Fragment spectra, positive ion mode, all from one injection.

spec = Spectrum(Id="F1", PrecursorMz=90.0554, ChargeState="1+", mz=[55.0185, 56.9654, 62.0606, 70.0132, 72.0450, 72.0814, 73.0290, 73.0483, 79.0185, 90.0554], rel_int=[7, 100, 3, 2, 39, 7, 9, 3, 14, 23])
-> Likely formula C3H7NO2 ([M+H]+, ion C3H8NO2+). Much of the strong signal is not assigned to this ion. RT = 296 s

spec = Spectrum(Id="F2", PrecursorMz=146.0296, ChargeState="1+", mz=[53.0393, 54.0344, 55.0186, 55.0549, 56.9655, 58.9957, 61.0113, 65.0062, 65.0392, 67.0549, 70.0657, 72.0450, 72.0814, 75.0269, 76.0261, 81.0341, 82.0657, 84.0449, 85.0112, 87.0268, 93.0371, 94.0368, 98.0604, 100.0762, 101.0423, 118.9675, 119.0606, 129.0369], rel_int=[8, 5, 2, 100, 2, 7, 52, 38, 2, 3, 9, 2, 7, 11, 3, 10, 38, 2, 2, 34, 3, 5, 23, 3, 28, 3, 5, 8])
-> Small ions: 55.0549 C4H7+, 53.0393 C4H5+. RT = 294 s

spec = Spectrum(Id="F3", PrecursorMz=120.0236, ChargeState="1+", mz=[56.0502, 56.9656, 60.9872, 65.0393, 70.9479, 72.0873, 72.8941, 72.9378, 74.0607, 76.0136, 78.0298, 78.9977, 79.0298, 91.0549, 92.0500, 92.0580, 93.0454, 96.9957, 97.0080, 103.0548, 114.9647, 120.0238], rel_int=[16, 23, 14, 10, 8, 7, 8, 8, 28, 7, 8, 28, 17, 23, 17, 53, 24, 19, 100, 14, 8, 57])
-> Small ions: 56.0502 C3H6N+. RT = 296 s

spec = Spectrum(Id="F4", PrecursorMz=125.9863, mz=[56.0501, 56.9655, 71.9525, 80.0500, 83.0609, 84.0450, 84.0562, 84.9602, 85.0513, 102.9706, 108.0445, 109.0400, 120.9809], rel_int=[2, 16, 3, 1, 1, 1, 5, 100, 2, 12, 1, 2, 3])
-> Likely calcium adduct ion: CaC3H4NO2+. Confidence 0.65. RT = 306 s

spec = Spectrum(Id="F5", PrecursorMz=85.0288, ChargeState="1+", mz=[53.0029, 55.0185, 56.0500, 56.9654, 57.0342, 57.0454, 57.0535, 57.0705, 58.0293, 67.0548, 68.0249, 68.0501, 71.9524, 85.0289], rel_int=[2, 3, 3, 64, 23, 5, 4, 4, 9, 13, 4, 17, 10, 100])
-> Likely formula C4H4O2 ([M+H]+, ion C4H5O2+). RT = 305 s

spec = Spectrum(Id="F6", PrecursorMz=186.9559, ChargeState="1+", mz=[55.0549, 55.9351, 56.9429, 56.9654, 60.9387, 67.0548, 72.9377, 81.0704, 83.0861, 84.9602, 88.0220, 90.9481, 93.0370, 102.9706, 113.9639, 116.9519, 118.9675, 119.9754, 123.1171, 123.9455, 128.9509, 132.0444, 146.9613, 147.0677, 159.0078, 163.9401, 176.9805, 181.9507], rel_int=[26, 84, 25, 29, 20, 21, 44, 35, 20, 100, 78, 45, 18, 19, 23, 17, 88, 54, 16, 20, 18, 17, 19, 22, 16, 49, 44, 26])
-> Reads as inorganic or metal-containing ion. Confidence 0.80. RT = 300 s

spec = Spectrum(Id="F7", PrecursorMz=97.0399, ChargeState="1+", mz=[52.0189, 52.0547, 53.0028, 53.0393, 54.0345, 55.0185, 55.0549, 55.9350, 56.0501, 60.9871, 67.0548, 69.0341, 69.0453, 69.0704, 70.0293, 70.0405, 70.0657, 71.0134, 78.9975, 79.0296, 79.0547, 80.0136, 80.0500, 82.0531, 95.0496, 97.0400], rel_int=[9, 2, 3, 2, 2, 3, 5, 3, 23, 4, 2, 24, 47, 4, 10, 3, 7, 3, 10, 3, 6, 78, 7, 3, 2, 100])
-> Likely formula C4H4N2O ([M+H]+, ion C4H5N2O+). Confidence 0.88. RT = 305 s.
Structure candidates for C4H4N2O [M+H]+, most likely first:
- Pyrimidone, Oc1ncccn1: 11%
- 3(2H)-Pyridazinone, O=c1cccn[nH]1: 8%
- 2H-pyrimidin-5-one, O=C1C=NCN=C1: 5%
- 1H-pyrimidin-6-one, O=c1ccnc[nH]1: 3%
- none of these: 73%
Fragment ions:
- 97.0400 C4H5N2O+ (precursor)
- 80.0136 C4H2NO+ loss of NH3
- 70.0293 C3H4NO+ loss of HCN
- 69.0453 C3H5N2+ loss of CO
- 52.0189 C3H2N+ loss of CH3NO

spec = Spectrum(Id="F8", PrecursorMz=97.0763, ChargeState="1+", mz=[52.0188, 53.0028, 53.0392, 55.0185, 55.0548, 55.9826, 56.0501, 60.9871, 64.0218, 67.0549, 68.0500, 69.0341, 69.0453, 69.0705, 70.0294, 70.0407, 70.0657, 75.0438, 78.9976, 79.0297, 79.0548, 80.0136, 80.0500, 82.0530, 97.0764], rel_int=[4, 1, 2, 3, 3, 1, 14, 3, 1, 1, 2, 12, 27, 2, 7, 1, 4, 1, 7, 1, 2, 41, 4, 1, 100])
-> Ion formula probably C5H9N2+. RT = 297 s

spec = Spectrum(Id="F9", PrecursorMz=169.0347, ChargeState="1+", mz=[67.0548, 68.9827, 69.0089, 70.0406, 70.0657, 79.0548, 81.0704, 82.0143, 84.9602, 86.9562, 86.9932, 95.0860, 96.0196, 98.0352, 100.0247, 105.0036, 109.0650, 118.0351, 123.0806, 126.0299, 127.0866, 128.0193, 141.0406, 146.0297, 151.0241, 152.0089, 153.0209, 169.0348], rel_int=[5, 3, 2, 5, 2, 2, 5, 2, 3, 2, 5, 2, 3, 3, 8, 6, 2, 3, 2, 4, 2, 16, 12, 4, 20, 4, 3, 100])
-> Ion formula C5H5N4O3+; adduct and structure open. RT = 299 s

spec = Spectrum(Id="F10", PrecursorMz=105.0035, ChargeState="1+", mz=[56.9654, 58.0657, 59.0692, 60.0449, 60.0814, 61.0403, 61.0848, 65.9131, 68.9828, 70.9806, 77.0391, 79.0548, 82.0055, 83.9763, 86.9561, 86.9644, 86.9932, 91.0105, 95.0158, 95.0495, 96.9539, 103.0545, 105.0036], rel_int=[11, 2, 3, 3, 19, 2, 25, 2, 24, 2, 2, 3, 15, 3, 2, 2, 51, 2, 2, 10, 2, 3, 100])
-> Mass differences fit H2O to 86.9932, 2 H2O to 68.9828. RT = 302 s

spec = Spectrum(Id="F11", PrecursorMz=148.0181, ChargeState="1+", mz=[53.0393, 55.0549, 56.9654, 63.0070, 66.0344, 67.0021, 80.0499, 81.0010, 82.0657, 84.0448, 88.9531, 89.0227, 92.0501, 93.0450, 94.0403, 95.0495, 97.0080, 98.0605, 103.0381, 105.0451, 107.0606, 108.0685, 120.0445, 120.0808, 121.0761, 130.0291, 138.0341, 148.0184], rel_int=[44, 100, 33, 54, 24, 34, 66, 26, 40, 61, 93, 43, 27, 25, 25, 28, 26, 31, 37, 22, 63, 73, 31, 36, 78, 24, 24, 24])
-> Small ions: 84.0448 C4H6NO+, 80.0499 C5H6N+, 66.0344 C4H4N+, 55.0549 C4H7+, 53.0393 C4H5+. RT = 304 s

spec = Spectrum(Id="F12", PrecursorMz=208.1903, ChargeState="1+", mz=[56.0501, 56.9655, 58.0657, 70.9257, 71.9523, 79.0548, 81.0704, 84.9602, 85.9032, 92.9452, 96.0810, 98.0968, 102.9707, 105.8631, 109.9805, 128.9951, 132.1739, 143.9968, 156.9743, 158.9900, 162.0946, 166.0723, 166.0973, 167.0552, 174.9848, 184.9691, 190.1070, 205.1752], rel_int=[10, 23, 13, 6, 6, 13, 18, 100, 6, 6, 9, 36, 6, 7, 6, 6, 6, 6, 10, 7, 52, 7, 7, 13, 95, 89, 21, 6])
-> Reads as inorganic or metal-containing ion. Confidence 0.80. RT = 301 s

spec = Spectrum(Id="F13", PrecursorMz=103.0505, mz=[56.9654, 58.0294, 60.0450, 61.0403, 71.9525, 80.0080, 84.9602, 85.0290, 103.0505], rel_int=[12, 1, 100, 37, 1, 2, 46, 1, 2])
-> Mass differences fit C2H2O to 61.0403, HNCO to 60.0450. Small ions: 60.0450 C2H6NO+. RT = 303 s

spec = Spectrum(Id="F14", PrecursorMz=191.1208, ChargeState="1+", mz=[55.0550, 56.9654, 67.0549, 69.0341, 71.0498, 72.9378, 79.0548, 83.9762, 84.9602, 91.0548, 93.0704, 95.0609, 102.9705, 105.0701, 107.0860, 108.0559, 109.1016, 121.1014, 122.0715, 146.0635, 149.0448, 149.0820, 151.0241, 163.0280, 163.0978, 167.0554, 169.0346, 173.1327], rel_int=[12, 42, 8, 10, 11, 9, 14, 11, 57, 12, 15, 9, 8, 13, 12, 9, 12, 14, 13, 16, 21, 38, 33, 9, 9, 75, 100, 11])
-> Mass differences fit C2H7N to 146.0635. Small ions: 71.0498 C4H7O+, 55.0550 C4H7+. RT = 302 s

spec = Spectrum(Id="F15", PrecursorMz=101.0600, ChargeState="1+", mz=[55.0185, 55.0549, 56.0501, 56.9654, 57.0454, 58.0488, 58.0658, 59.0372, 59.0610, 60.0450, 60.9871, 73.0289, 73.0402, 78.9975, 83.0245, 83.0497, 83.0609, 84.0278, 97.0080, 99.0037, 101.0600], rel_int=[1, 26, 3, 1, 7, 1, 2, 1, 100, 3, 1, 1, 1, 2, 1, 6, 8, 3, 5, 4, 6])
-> Ion formula C5H9O2+; adduct and structure open. Possibly formed in the source. Much of the strong signal is not assigned to this ion. RT = 301 s

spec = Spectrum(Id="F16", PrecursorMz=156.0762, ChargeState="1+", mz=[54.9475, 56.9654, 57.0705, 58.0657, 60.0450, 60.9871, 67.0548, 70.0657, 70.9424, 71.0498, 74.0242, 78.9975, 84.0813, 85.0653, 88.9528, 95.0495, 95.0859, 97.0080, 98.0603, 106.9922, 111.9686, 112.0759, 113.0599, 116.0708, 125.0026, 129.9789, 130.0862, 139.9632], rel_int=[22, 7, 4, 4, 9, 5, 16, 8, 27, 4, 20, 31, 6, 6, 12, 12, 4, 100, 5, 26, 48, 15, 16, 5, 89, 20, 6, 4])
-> Small ions: 113.0599 C6H9O2+, 112.0759 C6H10NO+, 85.0653 C5H9O+, 84.0813 C5H10N+, 74.0242 C2H4NO2+, 70.0657 C4H8N+, 60.0450 C2H6NO+. RT = 301 s

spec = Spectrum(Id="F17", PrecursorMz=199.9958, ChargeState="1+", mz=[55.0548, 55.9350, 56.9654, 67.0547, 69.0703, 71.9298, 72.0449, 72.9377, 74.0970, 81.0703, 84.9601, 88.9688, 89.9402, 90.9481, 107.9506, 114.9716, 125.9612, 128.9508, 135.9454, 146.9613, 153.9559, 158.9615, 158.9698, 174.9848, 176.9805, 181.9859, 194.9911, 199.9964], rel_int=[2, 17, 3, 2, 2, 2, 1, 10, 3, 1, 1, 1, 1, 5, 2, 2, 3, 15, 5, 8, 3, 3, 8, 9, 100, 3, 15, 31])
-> Reads as inorganic or metal-containing ion. Confidence 0.80. RT = 300 s

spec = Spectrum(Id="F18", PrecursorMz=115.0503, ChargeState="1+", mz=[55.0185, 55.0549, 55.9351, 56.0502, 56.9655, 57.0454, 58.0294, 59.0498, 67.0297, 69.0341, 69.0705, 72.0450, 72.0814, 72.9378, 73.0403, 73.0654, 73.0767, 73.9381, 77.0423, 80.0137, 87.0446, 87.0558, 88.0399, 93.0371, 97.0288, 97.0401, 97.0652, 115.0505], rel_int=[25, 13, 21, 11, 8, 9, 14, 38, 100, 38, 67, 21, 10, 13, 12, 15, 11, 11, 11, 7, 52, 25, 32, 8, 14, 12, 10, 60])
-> Ion formula probably C4H7N2O2+. Confidence 0.66. RT = 305 s.
Fragment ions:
- 115.0505 C4H7N2O2+ (precursor)
- 97.0401 C4H5N2O+ loss of H2O
- 88.0399 C3H6NO2+ loss of HCN
- 87.0558 C3H7N2O+ loss of CO
- 80.0137 C4H2NO+ loss of H2O + NH3
- 73.0403 C2H5N2O+ loss of C2H2O
- 72.0450 C3H6NO+ loss of HNCO
- 67.0297 C3H3N2+ loss of CH4O2
- 59.0498 C3H7O+ loss of CN2O
- 58.0294 C2H4NO+ loss of C2H3NO
- 57.0454 C2H5N2+ loss of C2H2O2
- 56.0502 C3H6N+ loss of CHNO2
- 55.0185 C3H3O+ loss of CH4N2O

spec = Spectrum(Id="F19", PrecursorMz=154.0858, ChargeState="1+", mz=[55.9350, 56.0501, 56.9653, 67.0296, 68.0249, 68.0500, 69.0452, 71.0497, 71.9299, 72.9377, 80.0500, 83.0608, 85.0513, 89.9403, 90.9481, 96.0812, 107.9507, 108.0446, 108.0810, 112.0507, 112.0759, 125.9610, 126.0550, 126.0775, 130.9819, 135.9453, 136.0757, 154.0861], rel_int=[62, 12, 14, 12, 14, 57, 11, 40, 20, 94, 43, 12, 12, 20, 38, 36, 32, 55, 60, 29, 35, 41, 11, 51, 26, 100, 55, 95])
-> Likely formula C8H11NO2 ([M+H]+, ion C8H12NO2+). RT = 301 s

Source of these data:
Organism or sample type: Arabidopsis thaliana
Instrument: Q Exactive
This injection: extract: methanol-water (1:1); method: C18 reverse phase, positive ESI, Q Exactive; time: 0 h after wounding; treatment: wounding; material: leaves; genotype: wild type (Col); setting: ambient light
Study: Athaliana WT mutant 0-6h positive mode
MassIVE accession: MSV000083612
